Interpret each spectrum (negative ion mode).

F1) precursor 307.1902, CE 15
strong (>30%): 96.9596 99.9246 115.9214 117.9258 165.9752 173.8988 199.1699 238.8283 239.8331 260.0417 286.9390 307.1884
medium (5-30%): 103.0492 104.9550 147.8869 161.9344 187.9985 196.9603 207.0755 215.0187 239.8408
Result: Best ion formula, uncertain: C18H27O4-. A better scan would help confirm this. Some main peaks are unassigned, so the spectrum may be mixed. The spectrum may be mixed. tR 9.6 min.

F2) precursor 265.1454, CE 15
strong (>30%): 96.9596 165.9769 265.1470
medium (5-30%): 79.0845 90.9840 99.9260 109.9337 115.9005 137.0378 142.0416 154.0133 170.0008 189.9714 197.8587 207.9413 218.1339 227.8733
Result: Likely formula C12H26O4S ([M-H]-, ion C12H25O4S-). Class: Organic sulfuric acids and derivatives. A better scan would help confirm this. tR 10.6 min.
Assigned peaks: 265.1470 C12H25O4S- (precursor); 96.9596 HO4S-
Chance of each structure for C12H26O4S [M-H]-: Dodecyl sulfate, CCCCCCCCCCCCOS(=O)(=O)O: 0.23; 2-butyloctyl hydrogen sulfate, CCCCCCC(CCCC)COS(=O)(=O)O: 0.07; 7-methylundecyl hydrogen sulfate, CCCCC(C)CCCCCCOS(=O)(=O)O: 0.03; something else: 0.67

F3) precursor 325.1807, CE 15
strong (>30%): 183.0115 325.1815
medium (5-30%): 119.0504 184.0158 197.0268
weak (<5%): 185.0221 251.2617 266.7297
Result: Reads as iron adduct ion (FeC12H33N2O4-). tR 8.2 min.

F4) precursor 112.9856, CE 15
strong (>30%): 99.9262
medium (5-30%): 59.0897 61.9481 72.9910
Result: Likely formula C2HF3O2 ([M-H]-, ion C2F3O2-). Some main peaks are unassigned, so the spectrum may be mixed. tR 9.7 min.

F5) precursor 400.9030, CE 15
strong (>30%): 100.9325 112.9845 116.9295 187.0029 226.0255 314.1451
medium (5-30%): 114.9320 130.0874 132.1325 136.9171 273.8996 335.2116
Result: Likely inorganic or metal-containing ion. A better scan would help confirm this. tR 11.7 min.

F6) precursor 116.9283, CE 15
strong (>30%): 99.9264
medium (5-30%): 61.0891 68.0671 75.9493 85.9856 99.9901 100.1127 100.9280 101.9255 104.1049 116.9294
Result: Likely inorganic or metal-containing ion. A better scan would help confirm this. tR 9.7 min.

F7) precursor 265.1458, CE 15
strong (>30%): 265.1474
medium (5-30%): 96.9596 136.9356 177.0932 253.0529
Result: Best ion formula, uncertain: C12H25O4S-. A better scan would help confirm this. tR 8.3 min.

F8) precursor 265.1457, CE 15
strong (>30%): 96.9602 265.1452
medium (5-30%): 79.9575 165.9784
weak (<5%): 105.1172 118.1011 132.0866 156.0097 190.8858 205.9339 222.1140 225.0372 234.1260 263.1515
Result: Ranked ion formulas (unconfirmed): C12H25O4S- (score 0.08, explains 33%). tR 10.3 min.

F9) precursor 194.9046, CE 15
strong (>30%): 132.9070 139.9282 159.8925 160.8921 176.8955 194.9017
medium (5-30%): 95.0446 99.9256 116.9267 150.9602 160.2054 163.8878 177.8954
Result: Likely inorganic or metal-containing ion. A better scan would help confirm this. tR 9.4 min.

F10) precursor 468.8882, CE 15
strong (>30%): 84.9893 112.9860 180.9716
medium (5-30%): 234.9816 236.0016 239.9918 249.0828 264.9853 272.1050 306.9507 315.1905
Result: Likely inorganic or metal-containing ion. A better scan would help confirm this. tR 11.4 min.

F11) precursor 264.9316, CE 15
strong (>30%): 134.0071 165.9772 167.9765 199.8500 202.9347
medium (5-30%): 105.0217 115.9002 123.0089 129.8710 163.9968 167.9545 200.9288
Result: Likely inorganic or metal-containing ion. A better scan would help confirm this. tR 11.3 min.

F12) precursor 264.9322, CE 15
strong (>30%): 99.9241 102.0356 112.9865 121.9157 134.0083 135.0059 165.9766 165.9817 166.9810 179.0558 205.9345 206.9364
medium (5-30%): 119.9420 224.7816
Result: Likely inorganic or metal-containing ion. A better scan would help confirm this. tR 11.7 min.

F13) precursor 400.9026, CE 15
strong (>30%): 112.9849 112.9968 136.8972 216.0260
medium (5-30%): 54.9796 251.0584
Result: Likely inorganic or metal-containing ion. A better scan would help confirm this. tR 11.5 min.

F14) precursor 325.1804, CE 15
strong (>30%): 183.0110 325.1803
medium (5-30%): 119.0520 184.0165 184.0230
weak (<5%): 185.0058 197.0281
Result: Reads as iron adduct ion (FeC12H33N2O4-). tR 8.4 min.

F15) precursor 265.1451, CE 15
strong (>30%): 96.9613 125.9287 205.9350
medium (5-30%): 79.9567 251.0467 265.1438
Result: Best ion formula, uncertain: C12H25O4S-. A better scan would help confirm this. tR 8.7 min.
Assigned peaks: 96.9613 HO4S-
Chance of each structure for C12H26O4S [M-H]-: Dodecyl sulfate, CCCCCCCCCCCCOS(=O)(=O)O: 0.19; dodecan-4-yl hydrogen sulfate, CCCCCCCCC(CCC)OS(=O)(=O)O: 0.03; dodecan-5-yl hydrogen sulfate, CCCCCCCC(CCCC)OS(=O)(=O)O: 0.03; something else: 0.75

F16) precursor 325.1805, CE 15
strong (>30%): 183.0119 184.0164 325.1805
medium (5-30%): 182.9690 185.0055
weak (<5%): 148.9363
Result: Reads as iron adduct ion (FeC12H33N2O4-). tR 8.5 min.

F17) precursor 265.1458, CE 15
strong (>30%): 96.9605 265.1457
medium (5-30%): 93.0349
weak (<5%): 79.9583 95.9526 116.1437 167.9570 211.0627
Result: [M-H]- of C12H26O4S; probably Dodecyl sulfate, CCCCCCCCCCCCOS(=O)(=O)O or a near isomer. A better scan would help confirm this. tR 10.1 min.
Assigned peaks: 265.1457 C12H25O4S- (precursor); 96.9605 HO4S-; 93.0349 C6H5O-
Chance of each structure for C12H26O4S [M-H]-: Dodecyl sulfate, CCCCCCCCCCCCOS(=O)(=O)O: 0.85; something else: 0.15

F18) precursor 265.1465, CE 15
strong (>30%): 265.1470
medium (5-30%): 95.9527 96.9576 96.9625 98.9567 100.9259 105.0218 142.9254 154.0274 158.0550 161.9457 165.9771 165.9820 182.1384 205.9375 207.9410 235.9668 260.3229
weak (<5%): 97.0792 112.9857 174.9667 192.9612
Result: Composition C12H25O4S-; not identified further. A better scan would help confirm this. The spectrum may be mixed. tR 10.0 min.

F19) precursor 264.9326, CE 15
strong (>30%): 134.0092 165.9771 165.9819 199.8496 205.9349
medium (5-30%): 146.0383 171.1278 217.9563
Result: Likely inorganic or metal-containing ion. A better scan would help confirm this. tR 11.8 min.

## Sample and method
Mass spectrometer: Waters SYNAPT G2-S
